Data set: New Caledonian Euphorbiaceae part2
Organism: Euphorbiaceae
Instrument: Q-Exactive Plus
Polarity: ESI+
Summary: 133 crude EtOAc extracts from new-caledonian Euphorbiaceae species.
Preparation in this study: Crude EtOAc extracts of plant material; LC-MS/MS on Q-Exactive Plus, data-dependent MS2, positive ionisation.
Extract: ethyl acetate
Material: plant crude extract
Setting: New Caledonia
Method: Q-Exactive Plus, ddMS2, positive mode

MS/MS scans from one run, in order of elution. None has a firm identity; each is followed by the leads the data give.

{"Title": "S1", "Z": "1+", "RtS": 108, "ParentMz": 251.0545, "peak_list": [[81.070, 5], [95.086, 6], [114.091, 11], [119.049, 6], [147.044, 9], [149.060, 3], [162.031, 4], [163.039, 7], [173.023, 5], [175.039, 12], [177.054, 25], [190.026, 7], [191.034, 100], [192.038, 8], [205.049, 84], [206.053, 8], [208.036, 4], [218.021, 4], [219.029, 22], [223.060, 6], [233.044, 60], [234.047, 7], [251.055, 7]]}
Fragments with one fitting formula: 95.086 C7H11+, 81.070 C6H9+. No confident formula. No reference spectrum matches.

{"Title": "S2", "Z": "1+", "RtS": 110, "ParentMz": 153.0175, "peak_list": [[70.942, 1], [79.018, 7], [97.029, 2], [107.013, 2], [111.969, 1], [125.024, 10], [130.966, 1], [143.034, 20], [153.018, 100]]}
Fragments with one fitting formula: 125.024 C6H5O3+, 97.029 C5H5O2+, 79.018 C5H3O+. No confident formula. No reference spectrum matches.

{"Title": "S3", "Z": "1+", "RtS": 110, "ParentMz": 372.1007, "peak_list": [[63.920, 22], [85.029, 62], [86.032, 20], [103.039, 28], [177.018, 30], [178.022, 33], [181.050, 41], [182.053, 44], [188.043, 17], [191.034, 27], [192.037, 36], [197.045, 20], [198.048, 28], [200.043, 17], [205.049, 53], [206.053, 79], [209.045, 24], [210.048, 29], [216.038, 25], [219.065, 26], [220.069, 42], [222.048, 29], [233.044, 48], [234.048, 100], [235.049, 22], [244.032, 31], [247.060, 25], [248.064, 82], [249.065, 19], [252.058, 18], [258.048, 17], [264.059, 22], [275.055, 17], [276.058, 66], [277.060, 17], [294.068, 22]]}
Composition C16H19O10+; not identified further. What was isolated is the M+1 isotope of that ion.

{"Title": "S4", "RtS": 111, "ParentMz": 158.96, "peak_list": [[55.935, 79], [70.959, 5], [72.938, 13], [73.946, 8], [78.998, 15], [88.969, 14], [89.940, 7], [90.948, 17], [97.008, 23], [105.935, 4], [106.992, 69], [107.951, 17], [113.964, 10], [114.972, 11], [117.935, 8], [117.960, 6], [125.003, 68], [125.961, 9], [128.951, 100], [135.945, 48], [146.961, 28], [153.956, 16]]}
Reads as inorganic or metal-containing ion. Confidence 0.80.

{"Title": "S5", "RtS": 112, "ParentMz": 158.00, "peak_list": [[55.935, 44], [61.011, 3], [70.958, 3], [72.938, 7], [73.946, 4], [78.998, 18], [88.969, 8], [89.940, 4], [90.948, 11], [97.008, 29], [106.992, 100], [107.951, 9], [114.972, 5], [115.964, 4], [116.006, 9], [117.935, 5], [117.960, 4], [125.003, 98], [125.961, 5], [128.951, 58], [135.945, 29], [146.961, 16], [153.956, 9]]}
Reads as inorganic or metal-containing ion. Confidence 0.80.

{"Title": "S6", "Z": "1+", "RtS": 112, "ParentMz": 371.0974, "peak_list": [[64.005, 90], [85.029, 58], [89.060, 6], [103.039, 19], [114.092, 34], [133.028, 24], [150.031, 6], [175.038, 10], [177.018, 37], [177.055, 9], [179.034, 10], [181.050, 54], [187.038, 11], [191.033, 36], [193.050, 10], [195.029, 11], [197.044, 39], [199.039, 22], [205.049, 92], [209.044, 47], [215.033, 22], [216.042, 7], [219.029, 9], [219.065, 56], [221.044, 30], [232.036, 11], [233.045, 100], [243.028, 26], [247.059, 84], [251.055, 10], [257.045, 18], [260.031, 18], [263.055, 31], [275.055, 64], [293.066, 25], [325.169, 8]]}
Fragments with one fitting formula: 114.092 C6H12NO+, 103.039 C4H7O3+, 89.060 C4H9O2+, 85.029 C4H5O2+. No confident formula. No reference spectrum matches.

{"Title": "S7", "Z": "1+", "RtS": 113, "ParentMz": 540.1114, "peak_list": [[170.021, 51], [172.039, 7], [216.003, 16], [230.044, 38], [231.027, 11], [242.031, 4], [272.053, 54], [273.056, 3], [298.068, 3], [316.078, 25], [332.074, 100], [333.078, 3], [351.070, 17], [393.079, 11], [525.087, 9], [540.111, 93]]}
No confident formula. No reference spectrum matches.

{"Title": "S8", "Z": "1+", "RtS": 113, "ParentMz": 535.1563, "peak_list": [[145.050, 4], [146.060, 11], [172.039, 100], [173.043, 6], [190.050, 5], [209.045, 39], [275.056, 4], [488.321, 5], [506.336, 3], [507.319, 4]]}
No confident formula. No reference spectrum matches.

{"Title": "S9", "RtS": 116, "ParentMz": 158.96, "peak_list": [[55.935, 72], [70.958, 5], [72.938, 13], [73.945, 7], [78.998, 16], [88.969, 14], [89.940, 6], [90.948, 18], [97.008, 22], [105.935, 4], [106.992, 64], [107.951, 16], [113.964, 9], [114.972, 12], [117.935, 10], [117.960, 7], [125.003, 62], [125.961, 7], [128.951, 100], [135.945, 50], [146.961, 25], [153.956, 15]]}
Reads as inorganic or metal-containing ion. Confidence 0.80.

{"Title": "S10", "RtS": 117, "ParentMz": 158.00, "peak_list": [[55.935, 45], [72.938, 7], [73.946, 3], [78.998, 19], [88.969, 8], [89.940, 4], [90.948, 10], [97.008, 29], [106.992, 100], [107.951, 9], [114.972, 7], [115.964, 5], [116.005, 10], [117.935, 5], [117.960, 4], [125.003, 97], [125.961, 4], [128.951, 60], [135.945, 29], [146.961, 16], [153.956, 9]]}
Reads as inorganic or metal-containing ion. Confidence 0.80.

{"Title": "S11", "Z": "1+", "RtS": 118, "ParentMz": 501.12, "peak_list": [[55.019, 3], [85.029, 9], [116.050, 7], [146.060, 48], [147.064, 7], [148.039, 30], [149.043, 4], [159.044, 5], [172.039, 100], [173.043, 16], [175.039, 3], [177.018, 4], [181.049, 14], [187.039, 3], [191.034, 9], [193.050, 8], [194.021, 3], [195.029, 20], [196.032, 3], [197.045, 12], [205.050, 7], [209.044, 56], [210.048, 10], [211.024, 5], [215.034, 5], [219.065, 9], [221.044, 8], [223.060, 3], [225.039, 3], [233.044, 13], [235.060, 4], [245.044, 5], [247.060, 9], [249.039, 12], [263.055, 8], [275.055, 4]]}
Likely calcium adduct ion: CaC16H31NO12S+. Confidence 0.50.

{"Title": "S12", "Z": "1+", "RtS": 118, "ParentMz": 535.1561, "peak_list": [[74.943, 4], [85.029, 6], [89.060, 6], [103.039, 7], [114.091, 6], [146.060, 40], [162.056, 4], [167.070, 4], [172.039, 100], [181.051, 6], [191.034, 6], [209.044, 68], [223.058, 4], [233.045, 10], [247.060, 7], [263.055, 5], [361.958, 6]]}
Fragments with one fitting formula: 114.091 C6H12NO+, 103.039 C4H7O3+, 89.060 C4H9O2+, 85.029 C4H5O2+. No confident formula. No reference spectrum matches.

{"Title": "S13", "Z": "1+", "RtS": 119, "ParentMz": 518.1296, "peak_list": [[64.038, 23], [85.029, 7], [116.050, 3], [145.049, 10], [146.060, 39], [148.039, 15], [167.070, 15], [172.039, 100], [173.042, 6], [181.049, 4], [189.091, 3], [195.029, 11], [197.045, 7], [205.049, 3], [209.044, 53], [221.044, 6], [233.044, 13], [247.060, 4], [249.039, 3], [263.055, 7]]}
Fragments with one fitting formula: 148.039 C8H6NO2+, 85.029 C4H5O2+. No confident formula. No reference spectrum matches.

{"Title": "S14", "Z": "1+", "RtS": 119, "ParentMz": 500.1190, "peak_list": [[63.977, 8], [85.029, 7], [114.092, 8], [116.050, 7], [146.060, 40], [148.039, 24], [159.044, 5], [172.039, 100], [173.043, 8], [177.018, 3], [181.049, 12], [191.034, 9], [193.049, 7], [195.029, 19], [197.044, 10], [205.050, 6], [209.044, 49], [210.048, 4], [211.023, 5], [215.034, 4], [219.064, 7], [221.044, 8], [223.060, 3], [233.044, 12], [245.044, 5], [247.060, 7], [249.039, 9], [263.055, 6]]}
Fragments with one fitting formula: 148.039 C8H6NO2+, 116.050 C8H6N+, 114.092 C6H12NO+, 85.029 C4H5O2+. No confident formula. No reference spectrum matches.

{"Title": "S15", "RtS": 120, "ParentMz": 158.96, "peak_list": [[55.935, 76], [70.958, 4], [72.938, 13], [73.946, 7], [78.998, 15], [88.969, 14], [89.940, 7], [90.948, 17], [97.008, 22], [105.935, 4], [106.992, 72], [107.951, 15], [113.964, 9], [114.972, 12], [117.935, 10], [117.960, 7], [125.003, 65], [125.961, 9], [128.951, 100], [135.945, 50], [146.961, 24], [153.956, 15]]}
Reads as inorganic or metal-containing ion. Confidence 0.80.

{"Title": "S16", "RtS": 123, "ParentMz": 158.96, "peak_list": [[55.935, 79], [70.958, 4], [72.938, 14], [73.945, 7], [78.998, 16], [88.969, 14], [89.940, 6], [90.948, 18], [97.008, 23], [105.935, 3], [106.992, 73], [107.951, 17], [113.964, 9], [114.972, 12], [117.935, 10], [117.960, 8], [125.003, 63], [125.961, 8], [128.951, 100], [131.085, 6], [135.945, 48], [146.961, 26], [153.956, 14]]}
Reads as inorganic or metal-containing ion. Confidence 0.80.
